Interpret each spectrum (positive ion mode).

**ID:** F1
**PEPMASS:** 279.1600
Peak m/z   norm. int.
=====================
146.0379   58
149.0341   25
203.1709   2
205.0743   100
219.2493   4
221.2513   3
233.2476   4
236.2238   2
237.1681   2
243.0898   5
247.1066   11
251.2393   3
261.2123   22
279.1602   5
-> Ion formula C16H23O4+; adduct and structure open. A better scan would help confirm this. Much of the strong signal is not assigned to this ion. Elutes at 3.0 min.

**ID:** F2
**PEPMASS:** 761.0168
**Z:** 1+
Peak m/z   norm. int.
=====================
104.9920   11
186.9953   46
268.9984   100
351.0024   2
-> Probably not a sample metabolite as such: salt cluster ion, C18H27O18Na10+. Elutes at 2.7 min.

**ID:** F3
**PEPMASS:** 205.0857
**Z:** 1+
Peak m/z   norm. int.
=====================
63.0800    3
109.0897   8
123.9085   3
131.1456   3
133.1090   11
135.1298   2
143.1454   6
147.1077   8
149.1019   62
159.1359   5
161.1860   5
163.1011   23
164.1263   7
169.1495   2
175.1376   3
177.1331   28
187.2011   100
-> Tentative composition C12H13O3+. A better scan would help confirm this. Much of the strong signal is not assigned to this ion. Elutes at 3.1 min.

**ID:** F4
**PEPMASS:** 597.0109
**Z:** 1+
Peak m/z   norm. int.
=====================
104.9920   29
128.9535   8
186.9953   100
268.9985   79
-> Probably not a sample metabolite as such: salt cluster ion, C14H21O14Na8+. Elutes at 2.8 min.

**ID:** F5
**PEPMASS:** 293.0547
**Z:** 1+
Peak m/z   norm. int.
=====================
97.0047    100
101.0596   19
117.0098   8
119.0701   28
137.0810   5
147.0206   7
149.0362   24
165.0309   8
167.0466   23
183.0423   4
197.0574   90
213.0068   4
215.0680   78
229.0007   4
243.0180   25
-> By mass alone: 119.0701 C5H11O3+. Ranked ion formulas (unconfirmed): C7H19O8P2+ 0.22; C8H13N4O6S+ 0.09. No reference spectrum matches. Elutes at 2.4 min.

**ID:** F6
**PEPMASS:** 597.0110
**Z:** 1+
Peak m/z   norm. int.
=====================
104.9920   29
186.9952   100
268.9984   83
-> Probably not a sample metabolite as such: salt cluster ion, C14H21O14Na8+. Elutes at 2.6 min.

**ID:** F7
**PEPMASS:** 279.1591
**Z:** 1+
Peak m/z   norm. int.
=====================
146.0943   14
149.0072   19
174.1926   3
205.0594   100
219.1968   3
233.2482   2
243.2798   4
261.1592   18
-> Ion formula C16H23O4+; adduct and structure open. A better scan would help confirm this. Much of the strong signal is not assigned to this ion. Elutes at 3.2 min.

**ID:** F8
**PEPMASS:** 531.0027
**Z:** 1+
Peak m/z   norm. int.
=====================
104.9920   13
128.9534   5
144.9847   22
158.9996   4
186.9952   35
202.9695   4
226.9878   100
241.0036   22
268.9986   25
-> Reads as inorganic or metal-containing ion. A better scan would help confirm this. Elutes at 2.8 min.

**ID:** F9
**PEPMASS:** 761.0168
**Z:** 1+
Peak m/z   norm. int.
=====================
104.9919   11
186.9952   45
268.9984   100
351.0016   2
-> Probably not a sample metabolite as such: salt cluster ion, C18H27O18Na10+. Elutes at 2.5 min.

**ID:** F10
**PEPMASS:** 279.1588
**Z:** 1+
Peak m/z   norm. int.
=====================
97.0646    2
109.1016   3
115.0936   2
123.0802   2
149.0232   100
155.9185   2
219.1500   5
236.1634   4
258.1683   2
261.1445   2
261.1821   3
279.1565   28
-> Likely formula C16H22O4 ([M+H]+, ion C16H23O4+). Likely class: Benzene and substituted derivatives. Elutes at 3.3 min.
Ranked candidates for C16H22O4 [M+H]+: Dibutyl phthalate, CCCCOC(=O)c1ccccc1C(=O)OCCCC (0.30) | MEHP, CCCCC(CC)COC(=O)c1ccccc1C(=O)O (0.17) | Diisobutyl phthalate, CC(C)COC(=O)c1ccccc1C(=O)OCC(C)C (0.13) | Octyl hydrogen phthalate, CCCCCCCCOC(=O)c1ccccc1C(=O)O (0.06) | none of these (0.34)

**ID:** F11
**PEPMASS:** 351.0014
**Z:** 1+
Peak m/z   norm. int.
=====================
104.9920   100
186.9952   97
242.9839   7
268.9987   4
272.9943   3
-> Probably not a sample metabolite as such: salt cluster ion, C8H12O8Na5+. Elutes at 2.7 min.

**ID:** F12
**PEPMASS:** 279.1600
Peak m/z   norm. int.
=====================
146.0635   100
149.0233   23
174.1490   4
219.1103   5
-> Ion formula C16H23O4+; adduct and structure open. A better scan would help confirm this. Elutes at 3.0 min.

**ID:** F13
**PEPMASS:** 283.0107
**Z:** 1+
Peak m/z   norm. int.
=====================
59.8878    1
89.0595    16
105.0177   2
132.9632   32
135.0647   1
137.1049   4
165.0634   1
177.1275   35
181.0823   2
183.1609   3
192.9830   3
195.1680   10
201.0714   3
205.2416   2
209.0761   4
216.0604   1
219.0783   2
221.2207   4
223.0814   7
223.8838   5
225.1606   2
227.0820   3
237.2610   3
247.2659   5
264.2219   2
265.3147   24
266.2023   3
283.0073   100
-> By mass alone: 105.0177 C3H5O4+, 89.0595 C4H9O2+. Possible markers: 89.0595 (polyethylene glycol unit). No formula scored well. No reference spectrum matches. Elutes at 2.5 min.

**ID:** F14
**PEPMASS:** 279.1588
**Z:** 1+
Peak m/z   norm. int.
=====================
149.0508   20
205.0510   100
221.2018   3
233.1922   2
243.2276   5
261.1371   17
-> Tentative composition C16H23O4+. A better scan would help confirm this. Much of the strong signal is not assigned to this ion. Elutes at 3.3 min.

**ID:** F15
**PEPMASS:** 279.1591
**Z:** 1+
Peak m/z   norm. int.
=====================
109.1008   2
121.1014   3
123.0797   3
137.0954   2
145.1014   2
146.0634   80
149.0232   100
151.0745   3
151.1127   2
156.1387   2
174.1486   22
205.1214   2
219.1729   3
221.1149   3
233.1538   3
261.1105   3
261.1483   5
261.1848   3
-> Ion formula C16H23O4+; adduct and structure open. A better scan would help confirm this. Elutes at 3.2 min.

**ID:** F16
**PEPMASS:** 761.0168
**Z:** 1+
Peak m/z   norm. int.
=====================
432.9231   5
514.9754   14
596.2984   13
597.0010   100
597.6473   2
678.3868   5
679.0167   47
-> Probably not a sample metabolite as such: salt cluster ion, C18H27O18Na10+. A better scan would help confirm this. Elutes at 2.7 min.

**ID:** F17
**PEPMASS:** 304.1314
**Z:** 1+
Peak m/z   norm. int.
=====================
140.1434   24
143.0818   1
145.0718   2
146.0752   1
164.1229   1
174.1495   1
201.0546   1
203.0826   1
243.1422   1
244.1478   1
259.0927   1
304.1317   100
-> By mass alone: 140.1434 C9H18N+. Ranked ion formulas (unconfirmed): C12H22N3O4S+ 0.12. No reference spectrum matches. Elutes at 3.0 min.

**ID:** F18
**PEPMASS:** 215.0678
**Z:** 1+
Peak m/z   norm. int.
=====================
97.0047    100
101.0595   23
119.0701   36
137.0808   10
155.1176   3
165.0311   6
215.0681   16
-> Tentative composition C6H16O6P+. Elutes at 2.4 min.

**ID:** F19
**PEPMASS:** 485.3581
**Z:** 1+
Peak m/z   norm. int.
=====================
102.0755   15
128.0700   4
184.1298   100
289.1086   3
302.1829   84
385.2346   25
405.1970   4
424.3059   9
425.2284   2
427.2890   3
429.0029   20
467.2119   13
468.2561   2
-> Ion formula C26H49N2O6+; adduct and structure open. A better scan would help confirm this. Elutes at 3.3 min.

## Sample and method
Organism or sample type: Homo sapiens
Mass spectrometer: LTQ Velos ETD
This injection: clinical group: reference population (no known metabolic disease); method: lipidomics LC-MS/MS positive mode; material: cerebrospinal fluid
Dataset: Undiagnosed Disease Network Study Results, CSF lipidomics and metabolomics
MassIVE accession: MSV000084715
